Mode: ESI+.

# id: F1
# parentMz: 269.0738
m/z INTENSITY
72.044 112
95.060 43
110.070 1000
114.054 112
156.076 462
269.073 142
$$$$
The ion is C9H14N2NaO6+. This ion alone may not settle the call. Elutes at 105 s.

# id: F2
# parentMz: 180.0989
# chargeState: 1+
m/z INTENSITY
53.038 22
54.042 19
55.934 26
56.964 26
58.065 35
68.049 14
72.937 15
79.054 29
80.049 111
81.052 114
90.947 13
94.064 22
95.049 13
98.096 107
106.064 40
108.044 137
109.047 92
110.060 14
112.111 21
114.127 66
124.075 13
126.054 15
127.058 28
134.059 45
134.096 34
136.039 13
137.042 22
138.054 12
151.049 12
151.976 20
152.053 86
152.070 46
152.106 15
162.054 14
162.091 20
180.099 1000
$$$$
The ion is C8H15NNaO2+. This ion alone may not settle the call. Elutes at 105 s.

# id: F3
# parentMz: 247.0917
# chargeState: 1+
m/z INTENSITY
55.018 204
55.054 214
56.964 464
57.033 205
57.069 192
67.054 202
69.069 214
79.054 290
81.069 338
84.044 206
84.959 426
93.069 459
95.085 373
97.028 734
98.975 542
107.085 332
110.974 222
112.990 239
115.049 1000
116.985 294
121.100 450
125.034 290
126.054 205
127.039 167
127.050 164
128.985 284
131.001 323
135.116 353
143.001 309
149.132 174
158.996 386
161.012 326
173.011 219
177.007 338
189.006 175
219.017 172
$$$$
Losses from the precursor: C5H8O4 to 115.049. Main product ions: 115.049 C4H7N2O2+, 97.028 C5H5O2+. Likely 5,6-Dihydrouridine, O=C1CCN(C2OC(CO)C(O)C2O)C(=O)N1 (C9H14N2O6, [M+H]+). Confidence 0.76. Elutes at 106 s.
Possible structures for C9H14N2O6 [M+H]+ (probability): 5,6-Dihydrouridine, O=C1CCN(C2OC(CO)C(O)C2O)C(=O)N1 (0.76) | not listed (0.24)

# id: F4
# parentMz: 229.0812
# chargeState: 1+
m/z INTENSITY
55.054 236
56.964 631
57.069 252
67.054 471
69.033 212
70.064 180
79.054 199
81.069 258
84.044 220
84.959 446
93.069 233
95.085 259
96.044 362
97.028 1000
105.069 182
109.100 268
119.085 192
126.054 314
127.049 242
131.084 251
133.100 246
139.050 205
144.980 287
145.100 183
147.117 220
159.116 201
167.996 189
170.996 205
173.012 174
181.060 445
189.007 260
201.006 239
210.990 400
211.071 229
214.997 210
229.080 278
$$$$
Losses from the precursor: H2O to 211.071. Peaks explained: 181.060 C8H9N2O3+, 97.028 C5H5O2+, 67.054 C5H7+. [M+H-H2O]+ of C9H14N2O6; probably 5,6-Dihydrouridine, O=C1CCN(C2OC(CO)C(O)C2O)C(=O)N1 or a near isomer. Confidence 0.74. Elutes at 106 s.
Possible structures (probability): 5,6-Dihydrouridine, O=C1CCN(C2OC(CO)C(O)C2O)C(=O)N1 as [M+H-H2O]+ (0.44) | O=C1CCN2C(=N1)OC1C(O)C(CO)OC12 as [M+H]+ (0.10) | not listed (0.46)

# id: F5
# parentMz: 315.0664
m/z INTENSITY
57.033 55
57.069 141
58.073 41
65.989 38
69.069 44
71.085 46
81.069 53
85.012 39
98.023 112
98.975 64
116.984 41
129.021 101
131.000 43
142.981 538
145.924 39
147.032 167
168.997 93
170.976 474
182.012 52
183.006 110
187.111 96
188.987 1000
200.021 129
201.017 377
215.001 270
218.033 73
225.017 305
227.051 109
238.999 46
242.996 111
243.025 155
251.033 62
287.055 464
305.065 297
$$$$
Small ions: 98.023 C4H4NO2+, 81.069 C6H9+, 57.069 C4H9+, 57.033 C3H5O+. No confident formula. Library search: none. Elutes at 106 s.

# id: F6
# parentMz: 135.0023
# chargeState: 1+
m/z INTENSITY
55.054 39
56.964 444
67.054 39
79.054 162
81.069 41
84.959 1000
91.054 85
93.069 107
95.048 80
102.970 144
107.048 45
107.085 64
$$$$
No confident formula. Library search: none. Elutes at 106 s.

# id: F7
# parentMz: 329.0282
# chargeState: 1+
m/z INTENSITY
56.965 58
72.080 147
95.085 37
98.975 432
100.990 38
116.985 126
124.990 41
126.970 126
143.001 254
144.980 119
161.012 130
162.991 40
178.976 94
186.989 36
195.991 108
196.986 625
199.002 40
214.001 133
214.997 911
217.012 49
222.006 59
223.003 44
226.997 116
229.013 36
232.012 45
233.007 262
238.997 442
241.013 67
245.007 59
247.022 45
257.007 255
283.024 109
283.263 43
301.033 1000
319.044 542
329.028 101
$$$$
Likely metal adduct ion. Confidence 0.74. Elutes at 106 s.

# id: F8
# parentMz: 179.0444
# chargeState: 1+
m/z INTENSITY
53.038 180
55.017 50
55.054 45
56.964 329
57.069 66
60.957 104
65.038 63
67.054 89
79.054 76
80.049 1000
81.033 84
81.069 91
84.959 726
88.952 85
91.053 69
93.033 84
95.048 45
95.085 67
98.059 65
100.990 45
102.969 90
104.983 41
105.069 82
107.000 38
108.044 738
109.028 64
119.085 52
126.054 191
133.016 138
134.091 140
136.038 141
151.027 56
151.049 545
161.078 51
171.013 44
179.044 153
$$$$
Losses from the precursor: CO to 151.049, HNCO to 136.038. Fragments: 108.044 C6H6NO+, 80.049 C5H6N+. Best ion formula, uncertain: C8H7N2O3+. Confidence 0.78. Elutes at 106 s.
Possible structures for C8H8N2O4 [M+H-H2O]+ (probability): 4-(2,4-dioxo-1H-pyrimidin-5-yl)but-3-enoic acid, O=C(O)CC=Cc1c[nH]c(=O)[nH]c1=O (0.10) | not listed (0.90)

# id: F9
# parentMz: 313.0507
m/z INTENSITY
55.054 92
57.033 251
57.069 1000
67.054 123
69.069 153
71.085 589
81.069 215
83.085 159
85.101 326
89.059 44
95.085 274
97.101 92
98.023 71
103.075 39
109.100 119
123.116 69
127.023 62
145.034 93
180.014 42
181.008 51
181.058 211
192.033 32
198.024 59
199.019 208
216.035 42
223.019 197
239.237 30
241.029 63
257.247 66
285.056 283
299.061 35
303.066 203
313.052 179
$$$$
Losses from the precursor: CO to 285.056. Small ions: 95.085 C7H11+, 85.101 C6H13+, 83.085 C6H11+, 81.069 C6H9+, 71.085 C5H11+, 69.069 C5H9+, 57.069 C4H9+, 57.033 C3H5O+. Candidate ion formulas, none certain: C9H17N2O6S2+ 0.13. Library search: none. Elutes at 107 s.

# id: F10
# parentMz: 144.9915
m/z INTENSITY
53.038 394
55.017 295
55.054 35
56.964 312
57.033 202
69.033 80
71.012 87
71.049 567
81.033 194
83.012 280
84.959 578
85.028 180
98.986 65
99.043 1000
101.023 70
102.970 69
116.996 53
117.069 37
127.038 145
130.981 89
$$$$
Small ions: 83.012 C4H3O2+, 71.012 C3H3O2+. No confident formula. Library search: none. Elutes at 107 s.

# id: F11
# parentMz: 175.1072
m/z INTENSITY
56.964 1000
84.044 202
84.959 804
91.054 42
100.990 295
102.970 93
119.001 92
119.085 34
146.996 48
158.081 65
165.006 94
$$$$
Losses from the precursor: C3H9NO2 to 84.044. Assigned ions: 158.081 C7H12NO3+, 84.044 C4H6NO+. The ion is C7H15N2O3+. Much of the strong signal is not assigned to this ion. Elutes at 107 s.

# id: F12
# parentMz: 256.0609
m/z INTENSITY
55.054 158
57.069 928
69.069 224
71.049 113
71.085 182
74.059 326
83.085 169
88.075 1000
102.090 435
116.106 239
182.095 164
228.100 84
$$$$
Small ions: 102.090 C5H12NO+, 88.075 C4H10NO+, 74.059 C3H8NO+, 71.049 C4H7O+, 55.054 C4H7+. Candidate ion formulas, none certain: C9H15NNaO4S+ 0.12. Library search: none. Elutes at 107 s.

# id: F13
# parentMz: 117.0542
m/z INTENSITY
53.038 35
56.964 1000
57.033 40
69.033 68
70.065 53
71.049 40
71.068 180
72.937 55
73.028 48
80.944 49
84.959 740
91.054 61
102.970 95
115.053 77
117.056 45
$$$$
Best ion formula, uncertain: C5H9O3+. This spectrum alone may not be enough to confirm it. Much of the strong signal is not assigned to this ion. Elutes at 108 s.

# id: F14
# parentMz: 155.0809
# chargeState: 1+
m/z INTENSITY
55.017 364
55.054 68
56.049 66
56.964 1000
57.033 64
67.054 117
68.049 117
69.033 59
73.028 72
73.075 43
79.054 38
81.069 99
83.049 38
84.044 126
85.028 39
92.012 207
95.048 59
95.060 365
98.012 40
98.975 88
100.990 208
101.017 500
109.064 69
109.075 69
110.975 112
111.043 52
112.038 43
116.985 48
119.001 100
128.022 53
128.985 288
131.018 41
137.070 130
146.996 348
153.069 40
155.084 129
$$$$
Losses from the precursor: H2O to 137.070, C2H4O2 to 95.060. Assigned ions: 137.070 C7H9N2O+, 95.060 C5H7N2+, 84.044 C4H6NO+, 55.017 C3H3O+. C7H11N2O2+; most likely C7H10N2O2 as [M+H]+. No structure assigned. Much of the strong signal is not assigned to this ion. Elutes at 108 s.

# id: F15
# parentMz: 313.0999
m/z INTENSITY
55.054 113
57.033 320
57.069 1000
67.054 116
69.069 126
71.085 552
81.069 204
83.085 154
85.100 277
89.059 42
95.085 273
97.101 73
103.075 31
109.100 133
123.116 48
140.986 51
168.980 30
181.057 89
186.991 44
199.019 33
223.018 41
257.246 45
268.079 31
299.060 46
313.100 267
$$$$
Small ions: 109.100 C8H13+, 95.085 C7H11+, 85.100 C6H13+, 83.085 C6H11+, 81.069 C6H9+, 71.085 C5H11+, 57.069 C4H9+, 57.033 C3H5O+. Candidate ion formulas, none certain: C11H18N2NaO7+ 0.17; C17H17N2O2S+ 0.12. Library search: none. Elutes at 108 s.

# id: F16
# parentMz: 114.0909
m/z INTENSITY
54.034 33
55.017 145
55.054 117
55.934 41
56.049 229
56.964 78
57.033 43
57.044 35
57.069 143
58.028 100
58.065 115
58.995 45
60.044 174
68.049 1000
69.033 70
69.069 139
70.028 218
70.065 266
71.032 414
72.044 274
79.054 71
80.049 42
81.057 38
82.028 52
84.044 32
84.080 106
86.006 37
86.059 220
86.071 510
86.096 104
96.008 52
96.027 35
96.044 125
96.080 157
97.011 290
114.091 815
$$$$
Losses from the precursor: H2O to 96.080, C2H4 to 86.059, C3H6 to 72.044, C2H6O to 68.049. Main product ions: 72.044 C3H6NO+, 70.065 C4H8N+, 68.049 C4H6N+, 56.049 C3H6N+. C6H12NO+; most likely C6H11NO as [M+H]+. No structure assigned. Confidence 0.70. Elutes at 108 s.
Possible structures for C6H11NO [M+H]+ (probability): Caprolactam, OC1=NCCCCC1 (0.16) | 2-imino-4-methylpentanal, CC(C)CC(=N)C=O (0.05) | 2-iminohexanal, CCCCC(=N)C=O (0.05) | not listed (0.74)

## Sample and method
Organism: Homo sapiens
Instrument: Orbitrap Fusion Lumos
Preparation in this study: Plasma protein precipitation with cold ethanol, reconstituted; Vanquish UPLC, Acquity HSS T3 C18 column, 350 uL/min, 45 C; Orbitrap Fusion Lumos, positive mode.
Method: C18 HSS T3, positive mode
Extract: cold ethanol protein precipitation
Group: suite 1 material C
Material: plasma (NIST RM 8231 suite)
Title: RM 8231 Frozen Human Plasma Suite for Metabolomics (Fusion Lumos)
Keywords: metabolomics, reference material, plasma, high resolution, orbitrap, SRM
